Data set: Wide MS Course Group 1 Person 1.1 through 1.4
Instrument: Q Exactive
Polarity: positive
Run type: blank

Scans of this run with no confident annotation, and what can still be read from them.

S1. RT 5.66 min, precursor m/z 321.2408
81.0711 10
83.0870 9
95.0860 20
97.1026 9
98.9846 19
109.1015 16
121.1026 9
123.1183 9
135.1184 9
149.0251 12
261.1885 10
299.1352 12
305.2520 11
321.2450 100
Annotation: Low-mass fragments fit 109.1015 C8H13+, 95.0860 C7H11+.

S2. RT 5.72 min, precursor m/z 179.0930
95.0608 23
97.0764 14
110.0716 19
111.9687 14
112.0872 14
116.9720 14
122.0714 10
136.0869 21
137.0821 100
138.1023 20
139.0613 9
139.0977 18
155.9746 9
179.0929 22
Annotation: C8H11N4O+; most likely C8H10N4O as [M+H]+. No structure assigned.
Peak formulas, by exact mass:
- 95.0608 C5H7N2+ loss of C3H4N2O
- 97.0764 C5H9N2+ loss of C3H2N2O
- 110.0716 C5H8N3+ loss of C3H3NO
- 112.0872 C5H10N3+ loss of C3HNO
- 122.0714 C6H8N3+ loss of C2H3NO
- 136.0869 C7H10N3+ loss of HNCO
- 137.0821 C6H9N4+ loss of C2H2O
- 139.0613 C5H7N4O+ loss of C3H4
- 179.0929 C8H11N4O+ (precursor)

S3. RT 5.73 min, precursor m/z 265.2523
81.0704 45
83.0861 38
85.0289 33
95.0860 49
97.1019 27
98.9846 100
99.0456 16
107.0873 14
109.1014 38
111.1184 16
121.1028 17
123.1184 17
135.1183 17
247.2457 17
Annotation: Low-mass fragments fit 109.1014 C8H13+, 97.1019 C7H13+, 95.0860 C7H11+, 83.0861 C6H11+, 81.0704 C6H9+.

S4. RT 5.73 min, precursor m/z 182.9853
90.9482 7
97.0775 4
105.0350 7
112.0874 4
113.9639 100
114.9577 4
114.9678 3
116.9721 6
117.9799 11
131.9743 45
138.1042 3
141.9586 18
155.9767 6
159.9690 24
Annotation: Likely inorganic or metal-containing ion.

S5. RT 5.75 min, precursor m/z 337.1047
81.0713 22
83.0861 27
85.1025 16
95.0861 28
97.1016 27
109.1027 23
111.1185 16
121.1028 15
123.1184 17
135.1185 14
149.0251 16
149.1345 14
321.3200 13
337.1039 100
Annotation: Composition C18H18NaO5+; not identified further. Another ion of the same compound would help confirm this.

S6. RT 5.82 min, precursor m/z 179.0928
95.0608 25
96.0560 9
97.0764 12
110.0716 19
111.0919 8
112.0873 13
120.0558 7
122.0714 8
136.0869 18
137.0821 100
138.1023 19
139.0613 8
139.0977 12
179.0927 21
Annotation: C8H11N4O+; most likely C8H10N4O as [M+H]+. No structure assigned.
Peak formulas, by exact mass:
- 95.0608 C5H7N2+ loss of C3H4N2O
- 96.0560 C4H6N3+ loss of C4H5NO
- 97.0764 C5H9N2+ loss of C3H2N2O
- 110.0716 C5H8N3+ loss of C3H3NO
- 111.0919 C6H11N2+ loss of C2N2O
- 112.0873 C5H10N3+ loss of C3HNO
- 120.0558 C6H6N3+ loss of C2H5NO
- 122.0714 C6H8N3+ loss of C2H3NO
- 136.0869 C7H10N3+ loss of HNCO
- 137.0821 C6H9N4+ loss of C2H2O
- 139.0613 C5H7N4O+ loss of C3H4
- 179.0927 C8H11N4O+ (precursor)

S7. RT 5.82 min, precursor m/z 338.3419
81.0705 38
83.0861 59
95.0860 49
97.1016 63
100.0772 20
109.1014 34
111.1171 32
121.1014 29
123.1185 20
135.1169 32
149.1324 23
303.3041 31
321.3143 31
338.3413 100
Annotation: C22H44NO+; most likely C22H43NO as [M+H]+. No structure assigned.
Peak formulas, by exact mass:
- 81.0705 C6H9+
- 83.0861 C6H11+
- 95.0860 C7H11+
- 97.1016 C7H13+
- 109.1014 C8H13+
- 111.1171 C8H15+
- 121.1014 C9H13+
- 135.1169 C10H15+
- 149.1324 C11H17+
- 338.3413 C22H44NO+ (precursor)

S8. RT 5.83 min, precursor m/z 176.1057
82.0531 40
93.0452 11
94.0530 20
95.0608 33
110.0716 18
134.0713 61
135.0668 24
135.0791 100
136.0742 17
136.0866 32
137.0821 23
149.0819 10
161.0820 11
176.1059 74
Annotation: Low-mass fragments fit 135.0668 C6H7N4+, 134.0713 C7H8N3+, 110.0716 C5H8N3+.

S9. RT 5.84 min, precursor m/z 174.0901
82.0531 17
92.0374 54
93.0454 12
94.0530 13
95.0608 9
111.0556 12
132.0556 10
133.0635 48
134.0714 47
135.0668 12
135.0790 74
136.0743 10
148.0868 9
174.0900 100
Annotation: Low-mass fragments fit 135.0668 C6H7N4+, 134.0714 C7H8N3+, 132.0556 C7H6N3+.

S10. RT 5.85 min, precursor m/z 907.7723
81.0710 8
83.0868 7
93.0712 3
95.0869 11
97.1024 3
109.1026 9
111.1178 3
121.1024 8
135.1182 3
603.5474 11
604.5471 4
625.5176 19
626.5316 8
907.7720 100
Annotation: Tentative composition C57H104NaO6+.
Peak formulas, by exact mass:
- 81.0710 C6H9+
- 83.0868 C6H11+
- 93.0712 C7H9+
- 97.1024 C7H13+
- 111.1178 C8H15+
- 121.1024 C9H13+
- 135.1182 C10H15+
- 625.5176 C39H70NaO4+
- 907.7720 C57H104NaO6+ (precursor)

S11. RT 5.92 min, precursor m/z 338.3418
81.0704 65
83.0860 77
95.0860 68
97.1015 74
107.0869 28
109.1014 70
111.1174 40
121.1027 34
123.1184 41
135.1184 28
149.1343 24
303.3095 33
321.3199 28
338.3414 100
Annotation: C22H44NO+; most likely C22H43NO as [M+H]+. No structure assigned. This scan alone may not settle the call.
Peak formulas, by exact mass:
- 81.0704 C6H9+
- 83.0860 C6H11+
- 95.0860 C7H11+
- 97.1015 C7H13+
- 109.1014 C8H13+
- 111.1174 C8H15+
- 338.3414 C22H44NO+ (precursor)

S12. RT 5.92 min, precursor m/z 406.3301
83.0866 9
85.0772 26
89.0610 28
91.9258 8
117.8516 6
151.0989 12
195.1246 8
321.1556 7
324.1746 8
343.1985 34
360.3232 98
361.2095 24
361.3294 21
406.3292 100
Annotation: Tentative composition C23H45NNaO3+. Another ion of the same compound would help confirm this.

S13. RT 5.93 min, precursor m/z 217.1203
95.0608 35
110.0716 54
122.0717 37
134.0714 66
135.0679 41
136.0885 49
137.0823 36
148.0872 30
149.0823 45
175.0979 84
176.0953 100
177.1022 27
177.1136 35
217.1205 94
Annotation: Tentative composition C10H13N6+. This scan alone may not settle the call.
Peak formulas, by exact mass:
- 95.0608 C5H7N2+
- 110.0716 C5H8N3+
- 122.0717 C6H8N3+ loss of C4H5N3
- 134.0714 C7H8N3+ loss of C3H5N3
- 135.0679 C6H7N4+ loss of C4H6N2
- 137.0823 C6H9N4+ loss of C4H4N2
- 148.0872 C8H10N3+ loss of C2H3N3
- 149.0823 C7H9N4+ loss of C3H4N2
- 175.0979 C9H11N4+ loss of CH2N2
- 177.1022 C8H11N5+•
- 217.1205 C10H13N6+ (precursor)

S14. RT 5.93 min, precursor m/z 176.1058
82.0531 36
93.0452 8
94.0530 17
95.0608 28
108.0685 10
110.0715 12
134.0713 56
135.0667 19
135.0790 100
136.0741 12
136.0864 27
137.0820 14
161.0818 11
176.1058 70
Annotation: Low-mass fragments fit 161.0818 C7H13O4+, 135.0667 C6H7N4+, 134.0713 C7H8N3+, 110.0715 C5H8N3+.

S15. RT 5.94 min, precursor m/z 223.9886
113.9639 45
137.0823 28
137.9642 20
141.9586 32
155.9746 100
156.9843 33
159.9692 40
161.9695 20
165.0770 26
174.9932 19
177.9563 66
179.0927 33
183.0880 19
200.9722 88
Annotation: Likely inorganic or metal-containing ion.

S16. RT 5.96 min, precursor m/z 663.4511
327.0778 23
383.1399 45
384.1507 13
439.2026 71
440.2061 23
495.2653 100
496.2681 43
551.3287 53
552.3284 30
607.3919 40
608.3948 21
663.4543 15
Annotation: Composition C42H64O4P+; not identified further.

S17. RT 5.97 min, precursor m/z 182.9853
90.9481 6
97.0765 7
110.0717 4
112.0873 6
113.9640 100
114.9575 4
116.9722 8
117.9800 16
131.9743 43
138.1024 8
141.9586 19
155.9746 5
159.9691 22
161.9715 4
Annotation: Likely inorganic or metal-containing ion.

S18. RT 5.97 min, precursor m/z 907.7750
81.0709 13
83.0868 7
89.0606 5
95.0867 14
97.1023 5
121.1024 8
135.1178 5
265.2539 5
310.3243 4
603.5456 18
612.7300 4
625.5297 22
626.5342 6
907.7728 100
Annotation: Tentative composition C57H104NaO6+. Another ion of the same compound would help confirm this.

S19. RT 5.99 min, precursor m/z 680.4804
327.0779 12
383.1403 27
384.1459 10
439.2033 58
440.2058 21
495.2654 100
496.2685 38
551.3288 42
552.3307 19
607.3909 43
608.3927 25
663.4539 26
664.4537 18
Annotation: Composition C42H67NO4P+; not identified further.

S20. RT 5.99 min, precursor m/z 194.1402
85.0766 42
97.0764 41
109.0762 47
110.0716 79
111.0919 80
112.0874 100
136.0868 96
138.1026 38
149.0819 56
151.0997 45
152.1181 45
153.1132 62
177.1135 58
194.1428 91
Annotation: Tentative formulas, best first: C9H16N5+ (score 0.86, explains 71%). The first would be C9H15N5 as [M+H]+. Under C9H16N5+: main product ions: 153.1132 C7H13N4+, 152.1181 C8H14N3+, 149.0819 C7H9N4+, 138.1026 C7H12N3+, 136.0868 C7H10N3+, 112.0874 C5H10N3+, 111.0919 C6H11N2+, 110.0716 C5H8N3+, 109.0762 C6H9N2+, 97.0764 C5H9N2+, 85.0766 C4H9N2+. Neutral losses: NH3 to 177.1135, C2H7N to 149.0819.

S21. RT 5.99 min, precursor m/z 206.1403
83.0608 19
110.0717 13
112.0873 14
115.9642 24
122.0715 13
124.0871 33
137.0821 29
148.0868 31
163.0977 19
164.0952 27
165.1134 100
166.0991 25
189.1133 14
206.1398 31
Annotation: Tentative composition C10H16N5+. This spectrum alone may not be enough to confirm it.
Peak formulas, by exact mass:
- 83.0608 C4H7N2+
- 110.0717 C5H8N3+ loss of C5H8N2
- 112.0873 C5H10N3+ loss of C5H6N2
- 122.0715 C6H8N3+ loss of C4H8N2
- 124.0871 C6H10N3+ loss of C4H6N2
- 137.0821 C6H9N4+ loss of C4H7N
- 148.0868 C8H10N3+ loss of C2H6N2
- 163.0977 C8H11N4+ loss of C2H5N
- 165.1134 C8H13N4+ loss of C2H3N
- 189.1133 C10H13N4+ loss of NH3
- 206.1398 C10H16N5+ (precursor)

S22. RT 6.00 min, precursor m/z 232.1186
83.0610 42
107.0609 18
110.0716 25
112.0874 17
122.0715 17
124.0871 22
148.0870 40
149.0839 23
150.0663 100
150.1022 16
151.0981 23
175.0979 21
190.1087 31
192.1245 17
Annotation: Neutral losses: C2H2O to 190.1087. Low-mass fragments fit 151.0981 C7H11N4+, 150.0663 C7H8N3O+, 148.0870 C8H10N3+, 124.0871 C6H10N3+, 122.0715 C6H8N3+, 112.0874 C5H10N3+, 110.0716 C5H8N3+, 107.0609 C6H7N2+, 83.0610 C4H7N2+.

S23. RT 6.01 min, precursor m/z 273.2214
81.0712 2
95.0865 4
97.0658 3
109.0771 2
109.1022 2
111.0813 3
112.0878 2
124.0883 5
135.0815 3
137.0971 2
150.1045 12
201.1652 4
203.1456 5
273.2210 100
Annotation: C19H29O+; most likely C19H28O as [M+H]+. No structure assigned. This scan alone may not settle the call.
Peak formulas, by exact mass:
- 95.0865 C7H11+
- 97.0658 C6H9O+
- 109.1022 C8H13+
- 111.0813 C7H11O+
- 135.0815 C9H11O+
- 137.0971 C9H13O+
- 150.1045 C10H14O+•
- 201.1652 C15H21+ loss of C4H8O
- 273.2210 C19H29O+ (precursor)

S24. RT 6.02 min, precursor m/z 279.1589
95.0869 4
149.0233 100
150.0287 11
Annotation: Tentatively Dibutyl phthalate, CCCCOC(=O)c1ccccc1C(=O)OCCCC or a related isomer (C16H22O4, [M+H]+).
Peak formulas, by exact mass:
- 149.0233 C8H5O3+
Candidates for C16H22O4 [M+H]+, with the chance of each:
- Dibutyl phthalate, CCCCOC(=O)c1ccccc1C(=O)OCCCC (52%)
- Diisobutyl phthalate, CC(C)COC(=O)c1ccccc1C(=O)OCC(C)C (8%)
- not listed (40%)

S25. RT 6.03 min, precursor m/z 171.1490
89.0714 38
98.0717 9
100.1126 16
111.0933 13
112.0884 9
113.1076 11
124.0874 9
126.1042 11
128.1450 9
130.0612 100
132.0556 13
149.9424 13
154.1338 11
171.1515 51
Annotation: Low-mass fragments fit 113.1076 C6H13N2+, 100.1126 C6H14N+, 98.0717 C4H8N3+, 89.0714 C3H9N2O+.

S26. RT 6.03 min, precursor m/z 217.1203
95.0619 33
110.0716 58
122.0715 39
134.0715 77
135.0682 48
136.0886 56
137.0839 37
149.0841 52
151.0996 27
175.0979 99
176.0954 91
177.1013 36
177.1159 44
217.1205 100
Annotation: Tentative composition C10H13N6+. This scan alone may not settle the call. Much of the strong signal is not assigned to this ion.

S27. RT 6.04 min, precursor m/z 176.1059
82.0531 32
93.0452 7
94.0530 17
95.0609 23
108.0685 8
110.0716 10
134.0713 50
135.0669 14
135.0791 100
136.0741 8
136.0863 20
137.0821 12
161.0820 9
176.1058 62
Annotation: Low-mass fragments fit 135.0669 C6H7N4+, 134.0713 C7H8N3+, 110.0716 C5H8N3+.

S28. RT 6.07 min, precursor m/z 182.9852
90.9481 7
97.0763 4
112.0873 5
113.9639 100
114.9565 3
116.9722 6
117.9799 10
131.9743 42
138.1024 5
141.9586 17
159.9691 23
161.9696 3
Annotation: Likely inorganic or metal-containing ion.

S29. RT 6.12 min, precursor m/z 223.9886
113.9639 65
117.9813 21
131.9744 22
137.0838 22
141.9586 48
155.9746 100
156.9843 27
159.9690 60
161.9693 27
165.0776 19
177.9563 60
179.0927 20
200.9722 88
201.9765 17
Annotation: Likely inorganic or metal-containing ion.
